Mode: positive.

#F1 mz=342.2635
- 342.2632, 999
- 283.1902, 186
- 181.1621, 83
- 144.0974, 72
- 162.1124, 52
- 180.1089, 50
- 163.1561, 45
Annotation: The ion is C19H36NO4+. Retention 5.2 min.

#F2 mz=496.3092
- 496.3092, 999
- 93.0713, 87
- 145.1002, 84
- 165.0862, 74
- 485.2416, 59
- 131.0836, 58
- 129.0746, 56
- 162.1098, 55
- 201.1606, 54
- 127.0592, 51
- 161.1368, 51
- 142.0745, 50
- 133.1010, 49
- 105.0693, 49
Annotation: Best ion formula, uncertain: C27H46NO5S+. Retention 5.3 min.

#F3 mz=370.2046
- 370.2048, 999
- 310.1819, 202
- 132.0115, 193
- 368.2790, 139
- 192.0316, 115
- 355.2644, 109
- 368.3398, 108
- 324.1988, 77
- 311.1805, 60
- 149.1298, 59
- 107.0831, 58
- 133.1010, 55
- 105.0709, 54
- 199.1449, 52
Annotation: Best ion formula, uncertain: C19H32NO4S+. Retention 5.3 min.

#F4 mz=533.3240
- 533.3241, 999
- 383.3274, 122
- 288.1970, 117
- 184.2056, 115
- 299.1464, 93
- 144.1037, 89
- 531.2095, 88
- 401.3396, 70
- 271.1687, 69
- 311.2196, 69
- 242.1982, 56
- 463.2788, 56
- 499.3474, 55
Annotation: Best ion formula, uncertain: C32H46NaO5+. This ion alone may not settle the call. Retention 5.4 min.

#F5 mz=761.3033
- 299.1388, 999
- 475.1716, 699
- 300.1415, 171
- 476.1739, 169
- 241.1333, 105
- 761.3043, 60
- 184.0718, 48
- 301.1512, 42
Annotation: [M+H]+ of C39H44N4O12; a weak lead is Bilirubin glucuronide, C=CC1=C(C)C(=Cc2[nH]c(Cc3[nH]c(C=C4NC(=O)C(C)=C4C=C)c(C)c3CCC(=O)O)c(CCC(=O)OC3OC(C(=O)O)C(O)C(O)C3O)c2C)NC1=O or something close to it. (p = 0.52). Retention 5.4 min.
Assigned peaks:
184.0718 C7H10N3O3+
241.1333 C15H17N2O+
299.1388 C17H19N2O3+
761.3043 C39H45N4O12+ precursor
Ranked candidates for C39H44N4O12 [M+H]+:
Bilirubin glucuronide, C=CC1=C(C)C(=Cc2[nH]c(Cc3[nH]c(C=C4NC(=O)C(C)=C4C=C)c(C)c3CCC(=O)O)c(CCC(=O)OC3OC(C(=O)O)C(O)C(O)C3O)c2C)NC1=O, p=23%
mono(glucosyluronic acid)bilirubin, C=CC1=C(C)C(=Cc2[nH]c(Cc3[nH]c(C=C4NC(=O)C(C)=C4C=C)c(C)c3CCC(=O)OC3OC(C(=O)O)C(O)C(O)C3O)c(CCC(=O)O)c2C)NC1=O, p=21%
C=CC1=C(C)C(=Cc2[nH]c(Cc3[nH]c(C=C4NC(=O)C(C)=C4C=C)c(C)c3CCC(=O)O)c(CCC(=O)OC3C(O)C(O)OC(C(=O)O)C3O)c2C)NC1=O, p=3%
C=CC1=C(C)C(=Cc2[nH]c(Cc3[nH]c(C=C4NC(=O)C(C)=C4C=C)c(C)c3CCC(=O)O)c(CCC(=O)OC3C(O)OC(C(=O)O)C(O)C3O)c2C)NC1=O, p=3%
none of these, p=50%

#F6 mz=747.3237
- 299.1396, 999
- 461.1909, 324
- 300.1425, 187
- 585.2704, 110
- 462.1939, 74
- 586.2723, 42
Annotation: [M+H]+ of C39H46N4O11; a weak lead is C=CC1=C(C)C(=Cc2[nH]c(Cc3[nH]c(C=C4NC(=O)C(C)=C4C=C)c(C)c3CCC(=O)OCC3OC(O)C(O)C(O)C3O)c(CCC(=O)O)c2C)NC1=O or something close to it. (p = 0.52). Retention 5.5 min.
Assigned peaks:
299.1396 C17H19N2O3+
461.1909 C23H29N2O8+
585.2704 C33H37N4O6+
Ranked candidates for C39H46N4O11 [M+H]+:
C=CC1=C(C)C(=Cc2[nH]c(Cc3[nH]c(C=C4NC(=O)C(C)=C4C=C)c(C)c3CCC(=O)OCC3OC(O)C(O)C(O)C3O)c(CCC(=O)O)c2C)NC1=O, p=8%
C=CC1=C(C)C(=Cc2[nH]c(Cc3[nH]c(C=C4NC(=O)C(C)=C4C=C)c(C)c3CCC(=O)O)c(CCC(=O)OC3OC(CO)C(O)C(O)C3O)c2C)NC1=O, p=8%
C=CC1=C(C)C(=Cc2[nH]c(Cc3[nH]c(C=C4NC(=O)C(C)=C4C=C)c(C)c3CCC(=O)O)c(CCC(=O)OC3C(O)OC(CO)C(O)C3O)c2C)NC1=O (in silico), p=3%
none of these, p=81%

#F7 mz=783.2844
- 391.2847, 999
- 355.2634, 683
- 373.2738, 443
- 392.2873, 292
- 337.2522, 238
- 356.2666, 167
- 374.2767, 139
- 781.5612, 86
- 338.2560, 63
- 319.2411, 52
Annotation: Likely formula C39H44N4O12 ([M+Na]+, ion C39H44N4NaO12+). This ion alone may not settle the call. (p = 0.73). Retention 5.5 min.
Assigned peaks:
319.2411 C24H31+
337.2522 C24H33O+
355.2634 C24H35O2+
373.2738 C24H37O3+

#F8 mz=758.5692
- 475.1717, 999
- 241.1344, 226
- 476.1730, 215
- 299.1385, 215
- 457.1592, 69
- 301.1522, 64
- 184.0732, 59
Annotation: The ion is C42H81NO8P+. Some main peaks are unassigned, so the spectrum may be mixed. Retention 5.7 min.

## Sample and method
Species: Homo sapiens
MS platform: maXis
Study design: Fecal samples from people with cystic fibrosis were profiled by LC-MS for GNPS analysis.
Sample metadata: material: feces; clinical group: cystic fibrosis
Study: CF Fecal study
Tags: cystic fibrosis, fecal
